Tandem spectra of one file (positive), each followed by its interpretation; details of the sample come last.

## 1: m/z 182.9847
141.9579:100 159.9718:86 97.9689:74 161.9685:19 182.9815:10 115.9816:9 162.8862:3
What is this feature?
Likely inorganic or metal-containing ion. Elutes at 0.8 min.

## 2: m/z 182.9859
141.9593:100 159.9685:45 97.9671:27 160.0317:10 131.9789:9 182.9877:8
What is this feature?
Likely inorganic or metal-containing ion. Elutes at 0.8 min.

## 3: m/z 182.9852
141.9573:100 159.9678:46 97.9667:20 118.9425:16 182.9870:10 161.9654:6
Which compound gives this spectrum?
Probably not a sample metabolite as such: iron adduct ion, FeC5H7N2O2+. Elutes at 0.9 min.

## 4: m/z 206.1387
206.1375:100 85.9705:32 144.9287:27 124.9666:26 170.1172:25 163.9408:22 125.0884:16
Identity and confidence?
Composition C9H20NO4+; not identified further. This scan alone may not settle the call. Elutes at 0.9 min.

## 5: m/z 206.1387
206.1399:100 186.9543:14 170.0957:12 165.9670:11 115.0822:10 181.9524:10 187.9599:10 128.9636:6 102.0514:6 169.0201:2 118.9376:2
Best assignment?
Composition C9H20NO4+; not identified further. This scan alone may not settle the call. Elutes at 0.9 min.

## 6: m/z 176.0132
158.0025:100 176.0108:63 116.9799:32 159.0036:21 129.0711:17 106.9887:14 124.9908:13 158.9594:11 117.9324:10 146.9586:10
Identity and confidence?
Likely inorganic or metal-containing ion. This scan alone may not settle the call. Elutes at 1.0 min.

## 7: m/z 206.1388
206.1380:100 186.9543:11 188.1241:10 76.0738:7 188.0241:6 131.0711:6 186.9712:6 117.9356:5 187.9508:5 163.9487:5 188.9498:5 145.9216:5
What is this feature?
Ion formula probably C9H20NO4+. Elutes at 1.0 min.

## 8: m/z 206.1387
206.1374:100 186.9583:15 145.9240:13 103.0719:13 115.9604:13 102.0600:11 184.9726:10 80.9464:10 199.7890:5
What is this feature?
Composition C9H20NO4+; not identified further. This scan alone may not settle the call. Elutes at 1.2 min.

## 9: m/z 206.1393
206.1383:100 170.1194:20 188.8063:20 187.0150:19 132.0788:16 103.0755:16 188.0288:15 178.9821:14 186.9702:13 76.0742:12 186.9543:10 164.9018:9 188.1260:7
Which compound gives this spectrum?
Ion formula probably C9H20NO4+. Elutes at 1.3 min.

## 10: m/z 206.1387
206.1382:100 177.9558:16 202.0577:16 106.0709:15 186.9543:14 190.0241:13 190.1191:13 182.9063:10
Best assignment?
Ion formula probably C9H20NO4+. This scan alone may not settle the call. Elutes at 1.5 min.

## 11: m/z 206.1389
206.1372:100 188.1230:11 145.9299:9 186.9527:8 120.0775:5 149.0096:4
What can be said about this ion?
Composition C9H20NO4+; not identified further. This scan alone may not settle the call. Elutes at 1.5 min.

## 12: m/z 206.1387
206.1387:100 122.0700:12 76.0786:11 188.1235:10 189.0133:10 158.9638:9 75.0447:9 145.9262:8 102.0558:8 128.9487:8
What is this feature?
Ion formula probably C9H20NO4+. Elutes at 1.6 min.

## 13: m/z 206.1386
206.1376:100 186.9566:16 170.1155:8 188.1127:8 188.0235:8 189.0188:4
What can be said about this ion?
Ion formula probably C9H20NO4+. This scan alone may not settle the call. Elutes at 1.8 min.

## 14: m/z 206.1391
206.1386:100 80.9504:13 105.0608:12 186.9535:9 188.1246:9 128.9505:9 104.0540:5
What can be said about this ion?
Ion formula probably C9H20NO4+. This scan alone may not settle the call. Elutes at 1.8 min.

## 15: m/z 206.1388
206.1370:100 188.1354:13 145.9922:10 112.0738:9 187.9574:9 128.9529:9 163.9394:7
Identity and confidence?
Composition C9H20NO4+; not identified further. This scan alone may not settle the call. Elutes at 1.8 min.

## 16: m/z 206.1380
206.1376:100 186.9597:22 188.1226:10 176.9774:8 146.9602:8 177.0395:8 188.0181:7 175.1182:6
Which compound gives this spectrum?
Ion formula probably C9H20NO4+. This scan alone may not settle the call. Elutes at 1.8 min.

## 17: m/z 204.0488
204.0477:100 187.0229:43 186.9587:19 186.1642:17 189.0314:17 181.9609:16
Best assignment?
Ion formula probably C8H11FNO2S+. This scan alone may not settle the call. Elutes at 1.9 min.

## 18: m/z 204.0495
187.0220:100[C8H8FO2S+ loss of NH3] 138.0492:24[C8H10S+•] 186.9567:21 186.1238:19 175.1084:18 109.0630:18 85.0658:16[C5H9O+] 163.9468:12 128.9345:3
What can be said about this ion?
Ion formula probably C8H11FNO2S+. Elutes at 1.9 min.

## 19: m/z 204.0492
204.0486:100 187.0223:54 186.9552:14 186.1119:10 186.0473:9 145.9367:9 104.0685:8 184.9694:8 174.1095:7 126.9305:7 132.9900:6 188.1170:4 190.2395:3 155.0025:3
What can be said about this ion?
Composition C8H11FNO2S+; not identified further. This scan alone may not settle the call. Elutes at 1.9 min.

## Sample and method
Source: Homo sapiens
MS platform: maXis
Material: saliva
Method: C18 reverse phase, ESI positive, maXis
Dentition stage: Mixed
Extract: methanol-water (4:1)
Clinical group: healthy, caries free
Project: Children Saliva
Tags: Saliva Childhood Caries Health
Accession: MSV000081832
